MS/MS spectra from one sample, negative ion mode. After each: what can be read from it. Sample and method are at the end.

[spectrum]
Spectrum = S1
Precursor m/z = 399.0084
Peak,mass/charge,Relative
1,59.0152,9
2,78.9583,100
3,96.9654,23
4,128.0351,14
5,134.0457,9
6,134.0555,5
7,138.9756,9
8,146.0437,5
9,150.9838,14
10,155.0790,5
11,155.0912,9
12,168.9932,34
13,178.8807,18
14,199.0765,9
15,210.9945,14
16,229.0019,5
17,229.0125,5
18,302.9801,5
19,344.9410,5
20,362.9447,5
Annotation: Tentative composition C8H17O14P2-. Another ion of the same compound would help confirm this. Confidence 0.63. Elutes at 7.7 min.
Peak assignments: m/z 59.0152 C2H3O2- | m/z 78.9583 O3P- | m/z 210.9945 C5H9O5P2- | m/z 229.0019 C5H11O6P2- | m/z 229.0125 C5H10O8P-

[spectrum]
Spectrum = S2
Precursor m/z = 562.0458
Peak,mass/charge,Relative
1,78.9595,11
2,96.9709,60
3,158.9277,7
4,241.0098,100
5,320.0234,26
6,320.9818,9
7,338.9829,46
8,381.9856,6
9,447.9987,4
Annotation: Tentative composition C15H22N3O16P2-. Confidence 0.51. Elutes at 7.7 min.
Peak assignments: m/z 78.9595 O3P- | m/z 96.9709 H2O4P- | m/z 381.9856 C9H10N3O10P2-

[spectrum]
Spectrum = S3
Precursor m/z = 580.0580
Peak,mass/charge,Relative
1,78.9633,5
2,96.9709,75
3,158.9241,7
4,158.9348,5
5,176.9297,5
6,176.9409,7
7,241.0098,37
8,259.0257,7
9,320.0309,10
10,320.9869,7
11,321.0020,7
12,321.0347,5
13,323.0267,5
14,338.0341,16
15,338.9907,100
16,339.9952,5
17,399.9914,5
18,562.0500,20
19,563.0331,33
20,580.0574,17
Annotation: Tentative composition C15H24N3O17P2-. Confidence 0.51. Elutes at 7.7 min.
Peak assignments: m/z 96.9709 H2O4P- | m/z 562.0500 C15H22N3O16P2- | m/z 563.0331 C15H21N2O17P2- | m/z 580.0574 C15H24N3O17P2- (precursor)

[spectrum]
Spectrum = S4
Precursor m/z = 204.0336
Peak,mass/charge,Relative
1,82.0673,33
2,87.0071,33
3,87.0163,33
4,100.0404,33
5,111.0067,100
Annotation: Tentative composition C7H10NO4S-. This scan alone may not settle the call. Confidence 0.73. Elutes at 7.7 min.
Peak assignments: m/z 82.0673 C5H8N- | m/z 87.0071 C3H3O3- | m/z 100.0404 C4H6NO2-

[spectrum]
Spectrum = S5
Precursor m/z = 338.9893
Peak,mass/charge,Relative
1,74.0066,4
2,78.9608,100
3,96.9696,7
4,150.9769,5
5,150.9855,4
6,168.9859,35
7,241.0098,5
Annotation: Ion formula C6H13O12P2-; adduct and structure open. This scan alone may not settle the call. Much of the strong signal is not assigned to this ion. Elutes at 7.7 min.

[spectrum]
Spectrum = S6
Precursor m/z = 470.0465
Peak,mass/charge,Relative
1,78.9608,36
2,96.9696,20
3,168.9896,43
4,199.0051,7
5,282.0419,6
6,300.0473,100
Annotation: Tentative composition C12H18N5O11P2-. Another ion of the same compound would help confirm this. Confidence 0.64. Elutes at 7.7 min.
Peak assignments: m/z 96.9696 H2O4P-

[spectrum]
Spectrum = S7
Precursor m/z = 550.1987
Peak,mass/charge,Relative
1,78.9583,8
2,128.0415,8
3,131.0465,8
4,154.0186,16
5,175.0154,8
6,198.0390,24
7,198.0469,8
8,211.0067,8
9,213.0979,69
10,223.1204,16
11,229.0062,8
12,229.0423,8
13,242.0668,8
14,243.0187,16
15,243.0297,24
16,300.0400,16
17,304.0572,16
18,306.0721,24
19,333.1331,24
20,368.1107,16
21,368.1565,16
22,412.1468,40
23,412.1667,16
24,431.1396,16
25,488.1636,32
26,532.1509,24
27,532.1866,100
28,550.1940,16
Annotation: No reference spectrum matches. Tentative formulas, best first: C32H28N3O6- 0.42. Precursor loses H2O to 532.1866. Elutes at 7.7 min.

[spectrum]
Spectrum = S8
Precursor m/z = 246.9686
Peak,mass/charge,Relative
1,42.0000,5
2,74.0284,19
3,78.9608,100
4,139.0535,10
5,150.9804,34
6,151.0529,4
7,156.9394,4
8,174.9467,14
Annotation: Tentative composition C4H8O8PS-. Much of the strong signal is not assigned to this ion. Elutes at 7.7 min.

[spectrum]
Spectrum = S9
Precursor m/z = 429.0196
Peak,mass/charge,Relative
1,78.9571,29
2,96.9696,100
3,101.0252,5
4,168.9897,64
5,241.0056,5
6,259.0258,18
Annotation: Ion C9H19O15P2-, likely [M-H]- of C9H20O15P2; structure open. Confidence 0.83. Elutes at 7.8 min.
Chance of each structure for C9H20O15P2 [M-H]-: 0.23 O=C(C(O)C(O)C(O)COP(=O)(O)O)C(O)C(O)C(O)COP(=O)(O)O (in silico) | 0.77 something else
Peak assignments: m/z 96.9696 H2O4P- | m/z 101.0252 C4H5O3- | m/z 168.9897 C3H6O6P- | m/z 241.0056 C6H11O6P2-

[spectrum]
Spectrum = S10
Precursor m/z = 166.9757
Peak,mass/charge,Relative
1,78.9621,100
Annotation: Tentative composition C3H4O6P-. Another ion of the same compound would help confirm this. Much of the strong signal is not assigned to this ion. Elutes at 7.8 min.

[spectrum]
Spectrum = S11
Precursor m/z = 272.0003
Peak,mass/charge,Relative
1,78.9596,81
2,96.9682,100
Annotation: Reads as inorganic or metal-containing ion. Confidence 0.80. Elutes at 7.8 min.

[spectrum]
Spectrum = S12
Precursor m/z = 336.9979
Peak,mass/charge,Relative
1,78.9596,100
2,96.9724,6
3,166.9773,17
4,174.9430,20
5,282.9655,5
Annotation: Reads as inorganic or metal-containing ion. Confidence 0.80. Elutes at 7.8 min.

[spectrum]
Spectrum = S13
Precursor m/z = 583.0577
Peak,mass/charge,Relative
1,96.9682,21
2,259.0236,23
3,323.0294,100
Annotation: Tentative composition C15H25N2O18P2-. Another ion of the same compound would help confirm this. Confidence 0.52. Elutes at 7.8 min.
Peak assignments: m/z 96.9682 H2O4P-

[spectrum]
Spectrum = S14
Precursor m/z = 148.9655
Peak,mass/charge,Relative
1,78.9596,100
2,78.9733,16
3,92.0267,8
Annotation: Ion C3H2O5P-, likely [M-H-H2O]- of C3H5O6P; structure open. Another ion of the same compound would help confirm this. Confidence 0.78. Elutes at 7.8 min.
Peak assignments: m/z 78.9596 O3P-

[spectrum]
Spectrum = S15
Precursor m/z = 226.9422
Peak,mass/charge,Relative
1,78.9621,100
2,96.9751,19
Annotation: Reads as inorganic or metal-containing ion. This scan alone may not settle the call. Confidence 0.78. Elutes at 7.8 min.

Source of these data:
Sample origin: Homo sapiens
Mass spectrometer: ABI Sciex 6600 TripleTOF
Sample metadata: strain: PLC/PRF/5 (PLC) hepatocellular carcinoma cell line; material: Cultured cells; genotype: circLARP2 knockout; chromatography: HILIC; ACQUITY UPLC BEH Amide (100 x 2.1mm,1.7um)
Data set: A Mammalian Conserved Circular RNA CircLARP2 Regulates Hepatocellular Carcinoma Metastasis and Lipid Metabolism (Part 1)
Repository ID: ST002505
